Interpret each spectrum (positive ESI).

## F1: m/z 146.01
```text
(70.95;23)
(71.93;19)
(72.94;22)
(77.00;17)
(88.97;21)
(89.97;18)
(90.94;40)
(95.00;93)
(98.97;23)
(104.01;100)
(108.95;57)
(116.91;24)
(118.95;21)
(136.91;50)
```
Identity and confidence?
Likely inorganic or metal-containing ion. A better scan would help confirm this. Estimated probability 0.72. Eluted at 0.5 min.

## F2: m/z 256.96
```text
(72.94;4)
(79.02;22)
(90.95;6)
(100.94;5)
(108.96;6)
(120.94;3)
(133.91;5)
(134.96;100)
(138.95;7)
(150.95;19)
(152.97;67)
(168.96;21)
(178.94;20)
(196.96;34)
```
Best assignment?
Likely inorganic or metal-containing ion. Estimated probability 0.80. Eluted at 0.6 min.

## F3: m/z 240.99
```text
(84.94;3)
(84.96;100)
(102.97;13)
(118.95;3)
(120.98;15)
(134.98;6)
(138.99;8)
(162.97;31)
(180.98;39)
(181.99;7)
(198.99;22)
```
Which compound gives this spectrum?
Likely inorganic or metal-containing ion. Estimated probability 0.80. Eluted at 0.6 min.

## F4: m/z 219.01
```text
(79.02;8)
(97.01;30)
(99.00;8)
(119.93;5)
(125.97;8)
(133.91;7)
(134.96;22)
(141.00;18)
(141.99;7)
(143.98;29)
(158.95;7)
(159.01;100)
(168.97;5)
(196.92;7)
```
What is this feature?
Likely inorganic or metal-containing ion. A better scan would help confirm this. Estimated probability 0.62. Eluted at 0.9 min.

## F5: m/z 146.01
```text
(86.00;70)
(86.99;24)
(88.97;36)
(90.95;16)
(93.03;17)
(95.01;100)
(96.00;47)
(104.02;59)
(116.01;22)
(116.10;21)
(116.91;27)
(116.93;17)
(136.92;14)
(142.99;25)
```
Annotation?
Likely inorganic or metal-containing ion. A better scan would help confirm this. Estimated probability 0.58. Eluted at 1.1 min.

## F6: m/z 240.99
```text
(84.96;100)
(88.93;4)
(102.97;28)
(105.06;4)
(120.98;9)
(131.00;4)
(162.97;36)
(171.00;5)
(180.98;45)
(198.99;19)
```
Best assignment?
Likely inorganic or metal-containing ion. Estimated probability 0.80. Eluted at 1.1 min.

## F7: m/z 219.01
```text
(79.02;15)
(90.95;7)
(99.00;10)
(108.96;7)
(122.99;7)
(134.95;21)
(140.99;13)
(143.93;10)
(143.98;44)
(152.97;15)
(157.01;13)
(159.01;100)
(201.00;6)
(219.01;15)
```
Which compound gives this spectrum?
Likely inorganic or metal-containing ion. A better scan would help confirm this. Estimated probability 0.59. Eluted at 1.2 min.

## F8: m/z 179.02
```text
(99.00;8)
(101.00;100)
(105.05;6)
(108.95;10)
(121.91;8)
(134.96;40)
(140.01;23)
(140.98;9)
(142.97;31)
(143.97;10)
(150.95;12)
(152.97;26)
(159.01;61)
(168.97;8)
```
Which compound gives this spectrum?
Probably not a sample metabolite as such: calcium adduct ion, CaC3H11N2O2S+. Estimated probability 0.65. Eluted at 1.2 min.

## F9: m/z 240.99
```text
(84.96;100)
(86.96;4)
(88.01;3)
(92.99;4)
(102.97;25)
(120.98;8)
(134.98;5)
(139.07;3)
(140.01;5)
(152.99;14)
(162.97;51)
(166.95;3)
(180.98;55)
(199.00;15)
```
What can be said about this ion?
Likely inorganic or metal-containing ion. Estimated probability 0.80. Eluted at 1.6 min.

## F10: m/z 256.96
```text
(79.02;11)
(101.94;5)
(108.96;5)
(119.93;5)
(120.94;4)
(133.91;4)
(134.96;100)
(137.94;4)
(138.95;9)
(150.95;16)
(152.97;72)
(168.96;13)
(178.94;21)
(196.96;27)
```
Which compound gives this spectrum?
Likely inorganic or metal-containing ion. Estimated probability 0.80. Eluted at 1.8 min.

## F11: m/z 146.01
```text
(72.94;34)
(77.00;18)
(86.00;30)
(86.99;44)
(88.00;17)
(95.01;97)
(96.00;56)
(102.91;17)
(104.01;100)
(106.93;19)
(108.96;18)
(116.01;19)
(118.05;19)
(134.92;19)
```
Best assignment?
Likely inorganic or metal-containing ion. A better scan would help confirm this. Estimated probability 0.61. Eluted at 2.0 min.

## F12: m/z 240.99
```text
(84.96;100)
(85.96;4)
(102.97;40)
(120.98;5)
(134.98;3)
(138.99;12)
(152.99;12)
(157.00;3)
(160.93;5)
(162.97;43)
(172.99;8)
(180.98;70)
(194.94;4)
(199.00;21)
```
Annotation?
Likely inorganic or metal-containing ion. Estimated probability 0.80. Eluted at 2.1 min.

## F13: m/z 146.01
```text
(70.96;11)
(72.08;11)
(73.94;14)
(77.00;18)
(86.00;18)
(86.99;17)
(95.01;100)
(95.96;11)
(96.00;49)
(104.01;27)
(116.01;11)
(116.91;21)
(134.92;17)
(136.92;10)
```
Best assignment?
Likely inorganic or metal-containing ion. A better scan would help confirm this. Estimated probability 0.64. Eluted at 2.4 min.

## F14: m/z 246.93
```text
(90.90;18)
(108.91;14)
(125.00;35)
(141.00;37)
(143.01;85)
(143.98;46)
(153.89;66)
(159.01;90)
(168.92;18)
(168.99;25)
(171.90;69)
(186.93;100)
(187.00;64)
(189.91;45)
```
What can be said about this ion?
Likely inorganic or metal-containing ion. A better scan would help confirm this. Estimated probability 0.73. Eluted at 2.5 min.

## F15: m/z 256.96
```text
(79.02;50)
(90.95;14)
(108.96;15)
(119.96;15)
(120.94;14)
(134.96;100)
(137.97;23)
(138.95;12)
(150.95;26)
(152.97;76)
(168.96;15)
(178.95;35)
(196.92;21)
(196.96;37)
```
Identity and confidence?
Likely inorganic or metal-containing ion. Estimated probability 0.80. Eluted at 2.8 min.

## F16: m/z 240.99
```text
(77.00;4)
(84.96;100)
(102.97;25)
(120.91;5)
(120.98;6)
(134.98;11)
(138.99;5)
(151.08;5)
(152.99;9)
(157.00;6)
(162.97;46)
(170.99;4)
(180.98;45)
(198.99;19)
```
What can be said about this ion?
Likely inorganic or metal-containing ion. Estimated probability 0.80. Eluted at 2.9 min.

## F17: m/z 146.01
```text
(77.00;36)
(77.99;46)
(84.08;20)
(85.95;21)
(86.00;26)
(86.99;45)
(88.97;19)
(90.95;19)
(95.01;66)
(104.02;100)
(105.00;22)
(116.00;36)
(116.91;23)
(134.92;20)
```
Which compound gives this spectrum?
Likely inorganic or metal-containing ion. A better scan would help confirm this. Estimated probability 0.60. Eluted at 3.0 min.

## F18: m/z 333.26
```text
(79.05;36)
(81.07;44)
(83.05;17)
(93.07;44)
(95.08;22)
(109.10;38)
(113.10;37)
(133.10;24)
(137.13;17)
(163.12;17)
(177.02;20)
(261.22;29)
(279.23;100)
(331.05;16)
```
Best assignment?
Ion formula probably C18H37O5+. Estimated probability 0.54. Eluted at 3.3 min.
Candidates for C18H36O5 [M+H]+, with the chance of each: Isophloionolic acid, O=C(O)CCCCCCCC(O)C(O)CCCCCCCCO 0.10 | 11,12,13-trihydroxyoctadecanoic acid, CCCCCC(O)C(O)C(O)CCCCCCCCCC(=O)O 0.03 | 5,8,12-trihydroxyoctadecanoic acid, CCCCCCC(O)CCCC(O)CCC(O)CCCC(=O)O 0.03 | 9,10,12-trihydroxyoctadecanoic acid, CCCCCCC(O)CC(O)C(O)CCCCCCCC(=O)O 0.03 | 10,13,16-trihydroxyoctadecanoic acid, CCC(O)CCC(O)CCC(O)CCCCCCCCC(=O)O 0.03 | other 0.78

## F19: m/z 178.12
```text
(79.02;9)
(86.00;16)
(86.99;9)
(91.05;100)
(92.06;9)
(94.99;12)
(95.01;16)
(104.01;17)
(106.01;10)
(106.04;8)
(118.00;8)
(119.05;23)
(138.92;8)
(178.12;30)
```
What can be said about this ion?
Ion formula probably C11H16NO+. Estimated probability 0.57. Eluted at 3.5 min.

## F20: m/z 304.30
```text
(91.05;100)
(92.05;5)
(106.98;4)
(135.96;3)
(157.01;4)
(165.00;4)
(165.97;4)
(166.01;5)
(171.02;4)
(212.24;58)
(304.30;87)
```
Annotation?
Ion formula probably C21H38N+. A better scan would help confirm this. Estimated probability 0.89. Eluted at 3.7 min.

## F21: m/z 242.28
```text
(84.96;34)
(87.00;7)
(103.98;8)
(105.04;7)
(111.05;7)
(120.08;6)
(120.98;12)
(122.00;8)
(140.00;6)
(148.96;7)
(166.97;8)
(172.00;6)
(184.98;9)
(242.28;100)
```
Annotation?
Ion formula probably C16H36N+. A better scan would help confirm this. Eluted at 3.8 min.

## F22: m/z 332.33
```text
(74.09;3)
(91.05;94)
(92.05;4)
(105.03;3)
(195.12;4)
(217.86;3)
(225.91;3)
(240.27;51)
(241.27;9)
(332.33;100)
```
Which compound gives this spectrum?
[M]+ of C23H42N; a weak lead is Benzyl-dimethyl-tetradecylammonium, CCCCCCCCCCCCCC[N+](C)(C)Cc1ccccc1 or something close to it. A better scan would help confirm this. Estimated probability 0.51. Eluted at 4.0 min.
Candidates, with the chance of each: Benzyl-dimethyl-tetradecylammonium, CCCCCCCCCCCCCC[N+](C)(C)Cc1ccccc1 as [M]+ 0.51 | Piptamine(antibiotic), CCCCCCCCCCCCCCCN(C)Cc1ccccc1 as [M+H]+ 0.06 | N-benzylhexadecan-1-amine, CCCCCCCCCCCCCCCCNCc1ccccc1 as [M+H]+ 0.05 | other 0.38

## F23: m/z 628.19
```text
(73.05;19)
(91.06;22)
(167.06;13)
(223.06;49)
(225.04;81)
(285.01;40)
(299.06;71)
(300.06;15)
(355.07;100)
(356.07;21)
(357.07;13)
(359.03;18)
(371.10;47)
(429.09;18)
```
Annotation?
Likely siloxane background ion. Estimated probability 0.95. Eluted at 5.0 min.

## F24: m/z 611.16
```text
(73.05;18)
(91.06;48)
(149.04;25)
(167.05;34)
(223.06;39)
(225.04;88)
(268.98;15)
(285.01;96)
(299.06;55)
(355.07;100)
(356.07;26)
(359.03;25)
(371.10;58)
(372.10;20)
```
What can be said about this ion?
Likely siloxane background ion. Estimated probability 0.95. Eluted at 5.1 min.

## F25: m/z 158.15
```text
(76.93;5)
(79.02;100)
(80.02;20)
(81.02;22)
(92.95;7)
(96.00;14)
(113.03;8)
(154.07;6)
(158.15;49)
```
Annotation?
Ion formula probably C9H20NO+. A better scan would help confirm this. Eluted at 5.1 min.

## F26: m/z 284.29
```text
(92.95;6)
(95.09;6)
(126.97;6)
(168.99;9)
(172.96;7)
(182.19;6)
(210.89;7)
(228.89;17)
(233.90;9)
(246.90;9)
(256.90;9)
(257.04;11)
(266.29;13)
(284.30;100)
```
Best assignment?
Ion formula probably C18H38NO+. A better scan would help confirm this. Eluted at 5.3 min.

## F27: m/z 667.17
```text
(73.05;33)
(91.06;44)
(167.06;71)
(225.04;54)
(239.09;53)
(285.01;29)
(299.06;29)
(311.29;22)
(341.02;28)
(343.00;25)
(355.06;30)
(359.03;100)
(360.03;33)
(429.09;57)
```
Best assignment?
Likely siloxane background ion. A better scan would help confirm this. Estimated probability 0.89. Eluted at 5.4 min.

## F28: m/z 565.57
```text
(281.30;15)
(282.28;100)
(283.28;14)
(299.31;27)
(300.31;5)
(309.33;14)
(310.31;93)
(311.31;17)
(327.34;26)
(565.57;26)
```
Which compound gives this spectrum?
[M+H]+ of C36H72N2O2; probably N-[2-(hexadecanoylamino)ethyl]octadecanamide, CCCCCCCCCCCCCCCCCC(=O)NCCNC(=O)CCCCCCCCCCCCCCC or a near isomer. Likely class: Fatty Acyls. Estimated probability 0.73. Eluted at 5.7 min.
Candidates for C36H72N2O2 [M+H]+, with the chance of each: N-[2-(hexadecanoylamino)ethyl]octadecanamide, CCCCCCCCCCCCCCCCCC(=O)NCCNC(=O)CCCCCCCCCCCCCCC 0.73 | other 0.27

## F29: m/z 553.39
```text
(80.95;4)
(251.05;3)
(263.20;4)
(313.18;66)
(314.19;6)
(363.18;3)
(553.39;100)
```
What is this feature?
Ion formula probably C30H58NaO5S+. Estimated probability 0.71. Eluted at 5.8 min.
Candidates for C30H58O5S [M+Na]+, with the chance of each: Didodecyl 3,3'-sulphinylbispropionate, CCCCCCCCCCCCOC(=O)CC[S+]([O-])CCC(=O)OCCCCCCCCCCCC 0.37 | other 0.63

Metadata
Acquired on: Maxis II HD Bruker q-TOF
Run type: blank
Study: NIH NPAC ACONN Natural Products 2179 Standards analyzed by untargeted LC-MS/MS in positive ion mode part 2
